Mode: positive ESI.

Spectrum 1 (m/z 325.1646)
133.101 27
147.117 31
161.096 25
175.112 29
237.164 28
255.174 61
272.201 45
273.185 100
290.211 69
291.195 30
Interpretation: Low-mass fragments fit 147.117 C11H15+, 133.101 C10H13+. Formula: undetermined. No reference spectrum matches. Eluted at 417 s.

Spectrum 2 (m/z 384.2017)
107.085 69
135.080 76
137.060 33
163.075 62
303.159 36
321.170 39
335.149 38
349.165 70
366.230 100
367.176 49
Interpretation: Best ion formula, uncertain: C19H30NO7+. Eluted at 429 s.
Annotated peaks: 367.176 C19H27O7+ (NH3 lost); 349.165 C19H25O6+ (H2O + NH3 lost); 335.149 C18H23O6+ (CH7NO lost); 321.170 C18H25O5+ (CH5NO2 lost); 303.159 C18H23O4+ (CH7NO3 lost); 163.075 C10H11O2+; 137.060 C8H9O2+; 135.080 C9H11O+; 107.085 C8H11+

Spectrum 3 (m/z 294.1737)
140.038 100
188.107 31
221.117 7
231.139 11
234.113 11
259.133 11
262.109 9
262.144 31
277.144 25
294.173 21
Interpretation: Likely formula C13H27NO4S ([M+H]+, ion C13H28NO4S+). Eluted at 436 s.

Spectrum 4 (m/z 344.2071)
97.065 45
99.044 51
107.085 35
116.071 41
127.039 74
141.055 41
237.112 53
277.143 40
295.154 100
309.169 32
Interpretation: Best ion formula, uncertain: C17H30NO6+. Eluted at 442 s.
Annotated peaks: 309.169 C17H25O5+ (H2O + NH3 lost); 295.154 C16H23O5+ (CH7NO lost); 277.143 C16H21O4+ (CH9NO2 lost); 141.055 C7H9O3+; 127.039 C6H7O3+; 116.071 C5H10NO2+; 107.085 C8H11+; 99.044 C5H7O2+; 97.065 C6H9O+

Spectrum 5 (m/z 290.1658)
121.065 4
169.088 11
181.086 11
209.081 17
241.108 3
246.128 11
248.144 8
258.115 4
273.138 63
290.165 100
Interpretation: Precursor loses NH3 to 273.138. Candidate ion formulas, none certain: C19H20N3+ (48% of fragment height). If right, neutral C19H19N3, [M+H]+. Under C19H20N3+: assigned ions: 273.138 C19H17N2+, 248.144 C18H18N+, 246.128 C18H16N+. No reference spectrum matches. Eluted at 448 s.

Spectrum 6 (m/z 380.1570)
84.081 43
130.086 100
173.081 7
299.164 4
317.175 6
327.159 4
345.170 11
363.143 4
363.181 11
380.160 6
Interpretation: Low-mass fragments fit 173.081 C8H13O4+, 130.086 C6H12NO2+, 84.081 C5H10N+. Formula: undetermined. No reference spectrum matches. Eluted at 459 s.

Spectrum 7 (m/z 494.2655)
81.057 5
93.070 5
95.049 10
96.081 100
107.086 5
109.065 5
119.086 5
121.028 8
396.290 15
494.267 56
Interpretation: Likely formula C31H37NO3 ([M+Na]+, ion C31H37NNaO3+). Another ion of the same compound would help confirm this. Eluted at 466 s.
Annotated peaks: 494.267 precursor; 121.028 C7H5O2+; 119.086 C9H11+; 109.065 C7H9O+; 107.086 C8H11+; 96.081 C6H10N+; 95.049 C6H7O+; 93.070 C7H9+

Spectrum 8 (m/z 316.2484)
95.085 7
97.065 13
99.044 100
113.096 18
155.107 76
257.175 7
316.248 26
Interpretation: Likely formula C17H34NO4 ([M]+, ion C17H34NO4+). Eluted at 468 s.
Annotated peaks: 316.248 precursor; 257.175 C14H25O4+ (C3H9N lost); 155.107 C9H15O2+; 113.096 C7H13O+; 99.044 C5H7O2+; 97.065 C6H9O+; 95.085 C7H11+

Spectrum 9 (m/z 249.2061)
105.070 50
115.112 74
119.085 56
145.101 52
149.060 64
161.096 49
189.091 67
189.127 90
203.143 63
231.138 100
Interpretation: Best ion formula, uncertain: C13H29O4+. This scan alone may not settle the call. Eluted at 485 s.

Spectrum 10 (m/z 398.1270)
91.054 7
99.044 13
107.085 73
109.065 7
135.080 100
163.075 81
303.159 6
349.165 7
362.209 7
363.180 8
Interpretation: Best ion formula, uncertain: C21H21ClN3O3+. Eluted at 497 s.
Annotated peaks: 163.075 C10H11O2+; 135.080 C9H11O+; 109.065 C7H9O+; 107.085 C8H11+; 99.044 C5H7O2+; 91.054 C7H7+

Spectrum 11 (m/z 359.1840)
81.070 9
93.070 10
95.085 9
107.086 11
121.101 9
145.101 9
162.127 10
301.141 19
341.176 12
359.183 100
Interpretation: Best ion formula, uncertain: C19H28NaO5+. Another ion of the same compound would help confirm this. Eluted at 514 s.
Annotated peaks: 359.183 precursor; 301.141 C16H22NaO4+ (C3H6O lost); 145.101 C11H13+; 121.101 C9H13+; 107.086 C8H11+; 95.085 C7H11+; 93.070 C7H9+; 81.070 C6H9+

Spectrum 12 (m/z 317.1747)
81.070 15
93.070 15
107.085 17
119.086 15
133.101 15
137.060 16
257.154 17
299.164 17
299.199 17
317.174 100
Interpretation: Ion formula C19H25O4+; adduct and structure open. Eluted at 548 s.
Annotated peaks: 317.174 precursor; 299.164 C19H23O3+ (H2O lost); 257.154 C17H21O2+ (C2H4O2 lost); 137.060 C8H9O2+; 133.101 C10H13+; 119.086 C9H11+; 107.085 C8H11+; 93.070 C7H9+; 81.070 C6H9+

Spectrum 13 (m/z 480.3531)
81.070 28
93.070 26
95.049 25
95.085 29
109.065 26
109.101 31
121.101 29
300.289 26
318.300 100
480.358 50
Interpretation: Precursor loses C6H10O5 to 318.300, C6H12O6 to 300.289. Candidate ion formulas, none certain: C24H50NO8+ (91% of fragment height). Under C24H50NO8+: fragments: 318.300 C18H40NO3+, 300.289 C18H38NO2+, 121.101 C9H13+, 109.101 C8H13+, 109.065 C7H9O+, 95.085 C7H11+, 95.049 C6H7O+, 93.070 C7H9+, 81.070 C6H9+. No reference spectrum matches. Eluted at 558 s.

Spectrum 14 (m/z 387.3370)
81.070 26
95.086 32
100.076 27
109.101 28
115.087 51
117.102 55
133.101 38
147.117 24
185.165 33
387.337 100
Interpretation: Candidate ion formulas, none certain: C25H43N2O+ (93% of fragment height). If right, neutral C25H42N2O, [M+H]+. Under C25H43N2O+: assigned ions: 185.165 C10H21N2O+, 147.117 C11H15+, 133.101 C10H13+, 117.102 C5H13N2O+, 115.087 C5H11N2O+, 109.101 C8H13+, 100.076 C5H10NO+, 95.086 C7H11+, 81.070 C6H9+. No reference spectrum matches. Eluted at 559 s.

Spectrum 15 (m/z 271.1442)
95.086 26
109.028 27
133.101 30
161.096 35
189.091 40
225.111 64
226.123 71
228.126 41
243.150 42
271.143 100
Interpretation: Likely formula C16H18N2O2 ([M+H]+, ion C16H19N2O2+). This scan alone may not settle the call. Eluted at 560 s.
Annotated peaks: 271.143 precursor; 243.150 C15H19N2O+ (CO lost); 228.126 C14H16N2O+•; 226.123 C15H16NO+ (CH3NO lost); 189.091 C12H13O2+ (C4H6N2 lost); 161.096 C11H13O+; 133.101 C10H13+; 109.028 C6H5O2+; 95.086 C7H11+

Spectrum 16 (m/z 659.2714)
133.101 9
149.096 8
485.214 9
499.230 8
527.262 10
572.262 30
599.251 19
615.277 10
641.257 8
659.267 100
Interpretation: Precursor loses C2H4O2 to 599.251. Formula: undetermined. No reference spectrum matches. Eluted at 577 s.

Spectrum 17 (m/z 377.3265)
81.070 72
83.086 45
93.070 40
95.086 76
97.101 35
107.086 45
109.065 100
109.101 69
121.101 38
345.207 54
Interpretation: Likely formula C21H44O5 ([M+H]+, ion C21H45O5+). Eluted at 598 s.
Annotated peaks: 121.101 C9H13+; 109.101 C8H13+; 109.065 C7H9O+; 107.086 C8H11+; 97.101 C7H13+; 95.086 C7H11+; 93.070 C7H9+; 83.086 C6H11+; 81.070 C6H9+

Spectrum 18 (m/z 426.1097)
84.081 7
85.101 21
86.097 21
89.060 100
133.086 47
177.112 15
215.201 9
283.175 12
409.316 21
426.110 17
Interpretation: Low-mass fragments fit 133.086 C6H13O3+, 89.060 C4H9O2+, 86.097 C5H12N+, 85.101 C6H13+, 84.081 C5H10N+. Candidate ion formulas, none certain: C22H21NO6P+ (73% of fragment height). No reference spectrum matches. Eluted at 601 s.

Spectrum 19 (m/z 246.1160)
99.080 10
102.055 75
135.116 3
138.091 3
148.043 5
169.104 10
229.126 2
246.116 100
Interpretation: Likely formula C11H19NO3S ([M+H]+, ion C11H20NO3S+). Class: Carboxylic acids and derivatives. Eluted at 617 s.
Annotated peaks: 246.116 precursor; 169.104 C10H17S+ (CH3NO3 lost); 148.043 C5H10NO2S+ (C6H10O lost); 135.116 C10H15+; 102.055 C4H8NO2+; 99.080 C6H11O+

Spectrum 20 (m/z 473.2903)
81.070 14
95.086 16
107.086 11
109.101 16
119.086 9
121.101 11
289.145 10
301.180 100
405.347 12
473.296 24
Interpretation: Best ion formula, uncertain: C28H41O6+. Eluted at 618 s.
Annotated peaks: 301.180 C19H25O3+; 121.101 C9H13+; 119.086 C9H11+; 109.101 C8H13+; 107.086 C8H11+; 95.086 C7H11+; 81.070 C6H9+
Ranked candidates for C28H40O6 [M+H]+: Dihydrowithaferin A, CC1=C(CO)C(=O)OC(C(C)C2CCC3C4CC5OC56C(O)CCC(=O)C6(C)C4CCC23C)C1, p=0.15; other, p=0.85

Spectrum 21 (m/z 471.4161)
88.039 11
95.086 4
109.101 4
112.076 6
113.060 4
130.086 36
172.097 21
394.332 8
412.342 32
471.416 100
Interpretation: Precursor loses C3H9N to 412.342. Candidate ion formulas, none certain: C27H55N2O4+ (100% of fragment height). Under C27H55N2O4+: peaks explained: 412.342 C24H46NO4+, 394.332 C24H44NO3+, 172.097 C8H14NO3+, 130.086 C6H12NO2+, 113.060 C6H9O2+, 112.076 C6H10NO+, 109.101 C8H13+, 95.086 C7H11+, 88.039 C3H6NO2+. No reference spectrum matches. Eluted at 620 s.

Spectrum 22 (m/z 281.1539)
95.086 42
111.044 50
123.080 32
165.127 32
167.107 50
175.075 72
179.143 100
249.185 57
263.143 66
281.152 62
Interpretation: Best ion formula, uncertain: C19H21O2+. Eluted at 621 s.
Annotated peaks: 281.152 precursor; 263.143 C19H19O+ (H2O lost); 175.075 C11H11O2+; 167.107 C10H15O2+; 165.127 C11H17O+; 123.080 C8H11O+; 111.044 C6H7O2+; 95.086 C7H11+

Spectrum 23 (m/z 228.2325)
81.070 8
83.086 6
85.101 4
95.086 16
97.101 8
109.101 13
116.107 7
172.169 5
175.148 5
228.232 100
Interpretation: Best ion formula, uncertain: C14H30NO+. Eluted at 623 s.
Annotated peaks: 228.232 precursor; 172.169 C10H22NO+ (C4H8 lost); 116.107 C6H14NO+; 109.101 C8H13+; 97.101 C7H13+; 95.086 C7H11+; 85.101 C6H13+; 83.086 C6H11+; 81.070 C6H9+
Ranked candidates for C14H29NO [M+H]+: NN-Dimethyllauramide, CCCCCCCCCCCC(=O)N(C)C, p=0.07; Tetradecanamide, CCCCCCCCCCCCCC(N)=O, p=0.04; other, p=0.89

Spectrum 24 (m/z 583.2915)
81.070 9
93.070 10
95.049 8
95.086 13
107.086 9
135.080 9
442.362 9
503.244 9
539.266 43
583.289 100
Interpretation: Low-mass fragments fit 135.080 C9H11O+, 107.086 C8H11+, 95.086 C7H11+, 95.049 C6H7O+, 93.070 C7H9+, 81.070 C6H9+. Candidate ion formulas, none certain: C34H39N4O5+ (91% of fragment height). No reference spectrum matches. Eluted at 630 s.

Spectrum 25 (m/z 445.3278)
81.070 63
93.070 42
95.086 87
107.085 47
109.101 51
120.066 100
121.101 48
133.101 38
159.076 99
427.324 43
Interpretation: Candidate ion formulas, none certain: C23H45N2O6+ (91% of fragment height). If right, neutral C23H44N2O6, [M+H]+. Under C23H45N2O6+: peaks explained: 159.076 C6H11N2O3+, 133.101 C10H13+, 121.101 C9H13+, 120.066 C4H10NO3+, 109.101 C8H13+, 107.085 C8H11+, 95.086 C7H11+, 93.070 C7H9+, 81.070 C6H9+. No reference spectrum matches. Eluted at 634 s.

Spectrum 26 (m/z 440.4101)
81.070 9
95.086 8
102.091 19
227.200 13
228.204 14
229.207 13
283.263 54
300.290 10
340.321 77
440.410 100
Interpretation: Best ion formula, uncertain: C27H54NO3+. Eluted at 638 s.
Annotated peaks: 440.410 precursor; 340.321 C21H42NO2+; 300.290 C18H38NO2+; 283.263 C18H35O2+; 227.200 C14H27O2+; 102.091 C5H12NO+; 95.086 C7H11+; 81.070 C6H9+

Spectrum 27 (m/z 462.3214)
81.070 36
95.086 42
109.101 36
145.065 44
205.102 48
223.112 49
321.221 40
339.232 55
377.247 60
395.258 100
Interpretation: Likely formula C27H40O5 ([M+NH4]+, ion C27H44NO5+). Eluted at 648 s.
Annotated peaks: 395.258 C26H35O3+ (CH9NO2 lost); 377.247 C26H33O2+ (CH11NO3 lost); 223.112 C16H15O+; 205.102 C16H13+; 145.065 C10H9O+; 109.101 C8H13+; 95.086 C7H11+; 81.070 C6H9+

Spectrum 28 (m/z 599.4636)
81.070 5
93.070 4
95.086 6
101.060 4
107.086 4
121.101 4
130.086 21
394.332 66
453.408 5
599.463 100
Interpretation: Candidate ion formulas, none certain: C33H63N2O7+ (96% of fragment height). Under C33H63N2O7+: fragments: 453.408 C32H53O+, 394.332 C24H44NO3+, 130.086 C6H12NO2+, 121.101 C9H13+, 107.086 C8H11+, 101.060 C5H9O2+, 95.086 C7H11+, 93.070 C7H9+, 81.070 C6H9+. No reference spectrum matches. Eluted at 650 s.

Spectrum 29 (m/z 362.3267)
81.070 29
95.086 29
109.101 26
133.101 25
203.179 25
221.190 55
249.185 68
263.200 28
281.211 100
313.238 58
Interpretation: Ion formula C20H44NO4+; adduct and structure open. Another ion of the same compound would help confirm this. Some main peaks are unassigned, so the spectrum may be mixed. Eluted at 658 s.

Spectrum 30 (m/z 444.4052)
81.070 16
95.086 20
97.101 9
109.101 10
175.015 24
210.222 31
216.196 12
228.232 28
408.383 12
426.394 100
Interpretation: Likely the lipid Cer 26:0;O3 (C26H53NO4, [M+H]+). Eluted at 696 s.
Annotated peaks: 426.394 C26H52NO3+ (H2O lost); 408.383 C26H50NO2+ (2 H2O lost); 228.232 C14H30NO+; 216.196 C12H26NO2+; 210.222 C14H28N+; 109.101 C8H13+; 97.101 C7H13+; 95.086 C7H11+; 81.070 C6H9+

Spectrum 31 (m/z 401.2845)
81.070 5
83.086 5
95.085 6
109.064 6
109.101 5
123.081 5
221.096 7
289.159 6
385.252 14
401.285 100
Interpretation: Candidate ion formulas, none certain: C29H37O+ (95% of fragment height). Under C29H37O+: peaks explained: 385.252 C28H33O+, 289.159 C21H21O+, 221.096 C16H13O+, 123.081 C8H11O+, 109.101 C8H13+, 109.064 C7H9O+, 95.085 C7H11+, 83.086 C6H11+, 81.070 C6H9+. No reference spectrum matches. Eluted at 736 s.

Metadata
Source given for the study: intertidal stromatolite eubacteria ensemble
Mass spectrometer: Q Exactive
Sample: site: S9; setting: marine water; method: C18 reverse phase, positive ESI, Q Exactive; material: pool water (dissolved organic matter)
Dataset: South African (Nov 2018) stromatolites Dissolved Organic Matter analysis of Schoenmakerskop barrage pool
